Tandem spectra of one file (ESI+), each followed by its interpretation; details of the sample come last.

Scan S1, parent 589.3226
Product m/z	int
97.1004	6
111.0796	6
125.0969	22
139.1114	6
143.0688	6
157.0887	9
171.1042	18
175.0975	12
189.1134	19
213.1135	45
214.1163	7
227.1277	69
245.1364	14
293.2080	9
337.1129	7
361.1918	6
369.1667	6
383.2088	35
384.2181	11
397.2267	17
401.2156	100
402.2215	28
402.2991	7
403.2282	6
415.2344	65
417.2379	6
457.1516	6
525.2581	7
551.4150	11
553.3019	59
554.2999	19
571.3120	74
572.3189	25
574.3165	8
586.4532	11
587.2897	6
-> Best ion formula, uncertain: C29H49O12+. Eluted at 295 s.
Peaks: 97.1004: C7H13+; 111.0796: C7H11O+; 125.0969: C8H13O+; 139.1114: C9H15O+; 227.1277: C12H19O4+; 337.1129: C13H21O10+; 401.2156: C20H33O8+; 415.2344: C21H35O8+; 553.3019: C29H45O10+ (2 H2O lost); 571.3120: C29H47O11+ (H2O lost); 572.3189: C29H48O11+•

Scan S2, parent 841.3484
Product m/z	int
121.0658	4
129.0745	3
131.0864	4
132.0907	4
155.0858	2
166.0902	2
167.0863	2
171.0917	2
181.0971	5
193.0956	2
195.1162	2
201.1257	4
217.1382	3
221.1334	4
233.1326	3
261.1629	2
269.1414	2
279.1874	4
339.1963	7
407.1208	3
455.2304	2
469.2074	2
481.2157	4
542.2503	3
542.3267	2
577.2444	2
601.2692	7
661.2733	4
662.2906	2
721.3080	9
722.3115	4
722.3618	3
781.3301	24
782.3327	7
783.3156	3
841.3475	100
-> Best ion formula, uncertain: C38H58NaO19+. A better scan would help confirm this. Estimated probability 0.81. Eluted at 295 s.
Peaks: 155.0858: C12H11+; 195.1162: C15H15+; 201.1257: C12H18NaO+; 221.1334: C17H17+; 233.1326: C18H17+; 261.1629: C20H21+; 339.1963: C22H27O3+; 469.2074: C23H33O10+; 542.2503: C28H39NaO9+•; 577.2444: C24H42NaO14+; 721.3080: C36H49O15+; 781.3301: C38H53O17+ (H5NaO2 lost); 841.3475: C38H58NaO19+ (precursor)

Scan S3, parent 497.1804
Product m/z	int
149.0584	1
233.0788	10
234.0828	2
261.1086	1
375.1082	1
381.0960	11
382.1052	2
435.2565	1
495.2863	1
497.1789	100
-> Likely formula C25H30O9 ([M+Na]+, ion C25H30NaO9+). Estimated probability 0.90. Eluted at 296 s.
Peaks: 233.0788: C11H14NaO4+; 261.1086: C13H18NaO4+; 375.1082: C19H19O8+; 381.0960: C19H18NaO7+; 497.1789: C25H30NaO9+ (precursor)

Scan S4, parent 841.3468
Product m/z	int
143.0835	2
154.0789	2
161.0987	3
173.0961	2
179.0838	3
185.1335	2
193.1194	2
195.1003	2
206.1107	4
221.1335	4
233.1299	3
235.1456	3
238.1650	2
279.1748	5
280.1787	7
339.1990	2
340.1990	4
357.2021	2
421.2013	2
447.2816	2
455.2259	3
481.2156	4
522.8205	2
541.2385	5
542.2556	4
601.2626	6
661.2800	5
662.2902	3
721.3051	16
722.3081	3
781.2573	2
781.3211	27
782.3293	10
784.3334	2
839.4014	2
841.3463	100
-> Best ion formula, uncertain: C38H58NaO19+. A better scan would help confirm this. Estimated probability 0.81. Eluted at 296 s.
Peaks: 173.0961: C12H13O+; 193.1194: C10H18NaO2+; 195.1003: C11H15O3+; 279.1748: C20H23O+; 280.1787: C18H25NaO+•; 339.1990: C15H31O8+; 340.1990: C20H29NaO3+•; 357.2021: C20H30NaO4+; 421.2013: C26H29O5+; 541.2385: C28H38NaO9+; 601.2626: C30H42NaO11+; 661.2800: C32H46NaO13+; 662.2902: C32H47NaO13+•; 781.3211: C36H54NaO17+ (C2H4O2 lost); 782.3293: C36H55NaO17+•; 841.3463: C38H58NaO19+ (precursor)

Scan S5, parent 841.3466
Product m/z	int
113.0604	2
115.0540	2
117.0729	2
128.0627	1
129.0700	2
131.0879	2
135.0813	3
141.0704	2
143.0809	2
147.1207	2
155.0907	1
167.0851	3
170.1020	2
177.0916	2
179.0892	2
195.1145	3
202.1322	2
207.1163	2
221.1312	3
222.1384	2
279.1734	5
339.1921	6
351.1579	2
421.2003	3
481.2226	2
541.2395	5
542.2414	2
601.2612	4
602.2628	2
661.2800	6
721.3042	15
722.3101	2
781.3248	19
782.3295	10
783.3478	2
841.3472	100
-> Best ion formula, uncertain: C38H58NaO19+. A better scan would help confirm this. Estimated probability 0.81. Eluted at 297 s.
Peaks: 113.0604: C6H9O2+; 115.0540: C9H7+; 129.0700: C10H9+; 141.0704: C11H9+; 167.0851: C13H11+; 177.0916: C11H13O2+; 207.1163: C16H15+; 221.1312: C17H17+; 279.1734: C20H23O+; 339.1921: C20H28NaO3+; 481.2226: C19H38NaO12+; 541.2395: C28H38NaO9+; 601.2612: C30H42NaO11+; 661.2800: C32H46NaO13+; 781.3248: C36H54NaO17+ (C2H4O2 lost); 841.3472: C38H58NaO19+ (precursor)

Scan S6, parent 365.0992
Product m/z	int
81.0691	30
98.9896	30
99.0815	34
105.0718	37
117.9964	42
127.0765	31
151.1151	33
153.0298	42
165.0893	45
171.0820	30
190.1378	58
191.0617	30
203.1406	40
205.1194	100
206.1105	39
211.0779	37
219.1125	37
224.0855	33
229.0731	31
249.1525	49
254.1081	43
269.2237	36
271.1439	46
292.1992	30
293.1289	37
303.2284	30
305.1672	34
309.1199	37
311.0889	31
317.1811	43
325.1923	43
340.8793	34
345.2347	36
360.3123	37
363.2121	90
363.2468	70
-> Best ion formula, uncertain: C19H18NaO6+. A better scan would help confirm this. Eluted at 299 s.

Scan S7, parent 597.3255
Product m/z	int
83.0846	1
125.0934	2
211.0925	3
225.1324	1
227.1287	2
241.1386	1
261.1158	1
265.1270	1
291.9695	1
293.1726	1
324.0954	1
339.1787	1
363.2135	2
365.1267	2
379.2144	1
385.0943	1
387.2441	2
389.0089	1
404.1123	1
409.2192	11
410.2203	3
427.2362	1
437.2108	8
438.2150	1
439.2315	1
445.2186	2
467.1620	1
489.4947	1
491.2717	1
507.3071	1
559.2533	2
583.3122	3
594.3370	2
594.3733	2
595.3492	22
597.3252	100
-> Ion formula C29H50NaO11+; adduct and structure open. A better scan would help confirm this. Eluted at 299 s.

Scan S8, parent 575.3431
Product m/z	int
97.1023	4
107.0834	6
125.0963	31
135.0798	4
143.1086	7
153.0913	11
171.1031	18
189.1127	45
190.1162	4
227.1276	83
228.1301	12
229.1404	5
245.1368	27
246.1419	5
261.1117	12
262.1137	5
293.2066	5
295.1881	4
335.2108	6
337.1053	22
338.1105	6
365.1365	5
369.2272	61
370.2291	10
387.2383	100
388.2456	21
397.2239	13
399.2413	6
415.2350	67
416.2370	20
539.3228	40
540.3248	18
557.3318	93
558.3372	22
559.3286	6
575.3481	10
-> Best ion formula, uncertain: C29H51O11+. Eluted at 299 s.
Peaks: 125.0963: C8H13O+; 135.0798: C9H11O+; 153.0913: C9H13O2+; 189.1127: C9H17O4+; 227.1276: C12H19O4+; 245.1368: C12H21O5+; 261.1117: C15H17O4+; 369.2272: C20H33O6+; 387.2383: C20H35O7+; 397.2239: C21H33O7+; 539.3228: C29H47O9+ (2 H2O lost); 557.3318: C29H49O10+ (H2O lost)

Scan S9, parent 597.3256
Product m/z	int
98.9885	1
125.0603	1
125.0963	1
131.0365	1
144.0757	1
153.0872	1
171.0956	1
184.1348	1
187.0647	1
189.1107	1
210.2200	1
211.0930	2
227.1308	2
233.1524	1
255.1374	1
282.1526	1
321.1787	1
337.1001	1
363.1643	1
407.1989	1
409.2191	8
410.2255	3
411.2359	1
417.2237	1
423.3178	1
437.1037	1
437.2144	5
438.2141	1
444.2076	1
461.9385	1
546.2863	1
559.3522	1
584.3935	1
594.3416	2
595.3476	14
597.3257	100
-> Ion formula C29H50NaO11+; adduct and structure open. A better scan would help confirm this. Eluted at 300 s.

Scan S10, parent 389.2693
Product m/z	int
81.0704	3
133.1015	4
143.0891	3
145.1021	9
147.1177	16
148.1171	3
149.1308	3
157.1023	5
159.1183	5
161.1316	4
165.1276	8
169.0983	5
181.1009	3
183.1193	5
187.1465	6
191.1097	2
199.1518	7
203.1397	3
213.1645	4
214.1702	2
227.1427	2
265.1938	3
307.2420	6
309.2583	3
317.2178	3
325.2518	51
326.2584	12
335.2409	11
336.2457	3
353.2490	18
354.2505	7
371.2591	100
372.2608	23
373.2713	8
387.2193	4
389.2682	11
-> Tentatively 3,12-Diketocholanic acid, CC(CCC(=O)O)C1CCC2C3CCC4CC(=O)CCC4(C)C3CC(=O)C12C or a related isomer (C24H36O4, [M+H]+). Likely class: Steroids and steroid derivatives. Estimated probability 0.51. Eluted at 300 s.
Peaks: 133.1015: C10H13+; 161.1316: C12H17+; 165.1276: C11H17O+; 307.2420: C23H31+ (CH6O4 lost); 325.2518: C23H33O+ (CH2O2 + H2O lost); 326.2584: C23H34O+•; 353.2490: C24H33O2+ (2 H2O lost); 371.2591: C24H35O3+ (H2O lost); 389.2682: C24H37O4+ (precursor)
Structure candidates for C24H36O4 [M+H]+, most likely first: 3,12-Diketocholanic acid, CC(CCC(=O)O)C1CCC2C3CCC4CC(=O)CCC4(C)C3CC(=O)C12C (0.32); 7,12-Dioxo-5beta-cholan-24-oic acid, CC(CCC(=O)O)C1CCC2C3C(=O)CC4CCCCC4(C)C3CC(=O)C12C (0.05); something else (0.63)

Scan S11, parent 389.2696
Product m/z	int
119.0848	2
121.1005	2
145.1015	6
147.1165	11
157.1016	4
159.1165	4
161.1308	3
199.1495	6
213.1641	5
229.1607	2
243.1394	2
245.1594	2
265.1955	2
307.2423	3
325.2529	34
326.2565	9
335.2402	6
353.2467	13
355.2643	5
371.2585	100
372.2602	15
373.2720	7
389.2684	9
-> Tentatively 3,12-Diketocholanic acid, CC(CCC(=O)O)C1CCC2C3CCC4CC(=O)CCC4(C)C3CC(=O)C12C or a related isomer (C24H36O4, [M+H]+). Likely class: Steroids and steroid derivatives. Estimated probability 0.51. Eluted at 300 s.
Peaks: 145.1015: C11H13+; 147.1165: C11H15+; 157.1016: C12H13+; 159.1165: C12H15+; 213.1641: C16H21+; 325.2529: C23H33O+ (CH2O2 + H2O lost); 353.2467: C24H33O2+ (2 H2O lost); 371.2585: C24H35O3+ (H2O lost); 389.2684: C24H37O4+ (precursor)
Structure candidates for C24H36O4 [M+H]+, most likely first: 3,12-Diketocholanic acid, CC(CCC(=O)O)C1CCC2C3CCC4CC(=O)CCC4(C)C3CC(=O)C12C (0.32); 7,12-Dioxo-5beta-cholan-24-oic acid, CC(CCC(=O)O)C1CCC2C3C(=O)CC4CCCCC4(C)C3CC(=O)C12C (0.05); something else (0.63)

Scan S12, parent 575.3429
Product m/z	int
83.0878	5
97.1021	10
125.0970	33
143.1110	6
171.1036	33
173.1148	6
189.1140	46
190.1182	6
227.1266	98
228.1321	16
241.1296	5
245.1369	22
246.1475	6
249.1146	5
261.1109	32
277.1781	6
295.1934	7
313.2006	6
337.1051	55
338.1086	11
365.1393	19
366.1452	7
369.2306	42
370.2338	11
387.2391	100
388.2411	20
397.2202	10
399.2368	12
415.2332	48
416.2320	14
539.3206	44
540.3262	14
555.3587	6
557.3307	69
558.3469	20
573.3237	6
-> Best ion formula, uncertain: C29H51O11+. Eluted at 300 s.
Peaks: 227.1266: C12H19O4+; 245.1369: C12H21O5+; 261.1109: C15H17O4+; 277.1781: C17H25O3+; 313.2006: C17H29O5+; 387.2391: C20H35O7+; 397.2202: C21H33O7+; 399.2368: C21H35O7+; 415.2332: C21H35O8+; 539.3206: C29H47O9+ (2 H2O lost); 557.3307: C29H49O10+ (H2O lost)

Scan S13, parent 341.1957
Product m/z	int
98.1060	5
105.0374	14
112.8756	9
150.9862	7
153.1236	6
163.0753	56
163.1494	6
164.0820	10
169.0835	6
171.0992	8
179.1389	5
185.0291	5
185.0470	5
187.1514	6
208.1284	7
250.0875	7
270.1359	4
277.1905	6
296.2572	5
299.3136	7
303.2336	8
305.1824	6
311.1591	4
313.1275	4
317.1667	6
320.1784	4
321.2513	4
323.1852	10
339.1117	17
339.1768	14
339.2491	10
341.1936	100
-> Best ion formula, uncertain: C18H29O6+. A better scan would help confirm this. Eluted at 301 s.

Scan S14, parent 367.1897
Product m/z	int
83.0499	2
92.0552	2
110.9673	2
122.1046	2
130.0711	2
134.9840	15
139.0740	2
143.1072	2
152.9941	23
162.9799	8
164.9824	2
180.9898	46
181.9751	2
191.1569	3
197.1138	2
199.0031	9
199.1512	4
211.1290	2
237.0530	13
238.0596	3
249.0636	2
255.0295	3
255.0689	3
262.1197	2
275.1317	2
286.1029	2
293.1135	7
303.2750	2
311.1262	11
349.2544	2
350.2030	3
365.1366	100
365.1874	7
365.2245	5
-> Best ion formula, uncertain: C16H32O7P+. Estimated probability 0.62. Eluted at 301 s.
Peaks: 134.9840: C3H4O4P+; 152.9941: C3H6O5P+; 162.9799: C4H4O5P+; 180.9898: C4H6O6P+; 237.0530: C8H14O6P+; 293.1135: C12H22O6P+ (C4H10O lost); 311.1262: C12H24O7P+ (C4H8 lost)

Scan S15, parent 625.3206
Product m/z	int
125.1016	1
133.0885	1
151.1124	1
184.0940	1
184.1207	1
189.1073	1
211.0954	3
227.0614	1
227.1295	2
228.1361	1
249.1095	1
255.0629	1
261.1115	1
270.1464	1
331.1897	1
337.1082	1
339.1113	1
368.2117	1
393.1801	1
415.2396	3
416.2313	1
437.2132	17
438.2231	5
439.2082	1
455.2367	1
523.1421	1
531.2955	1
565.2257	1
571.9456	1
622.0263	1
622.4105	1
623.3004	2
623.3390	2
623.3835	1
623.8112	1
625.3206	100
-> Best ion formula, uncertain: C30H50NaO12+. A better scan would help confirm this. Estimated probability 0.80. Eluted at 304 s.
Peaks: 211.0954: C11H15O4+; 249.1095: C12H18NaO4+; 331.1897: C20H27O4+; 437.2132: C21H34NaO8+; 531.2955: C30H43O8+ (H7NaO4 lost); 625.3206: C30H50NaO12+ (precursor)

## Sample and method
Species: Homo sapiens
Mass spectrometer: maXis
Study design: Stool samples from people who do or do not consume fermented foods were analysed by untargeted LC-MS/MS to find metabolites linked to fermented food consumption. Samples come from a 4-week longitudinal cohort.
Material: feces
Project: Danone fermentation study
Tags: fecal, fermentation, fermented foods
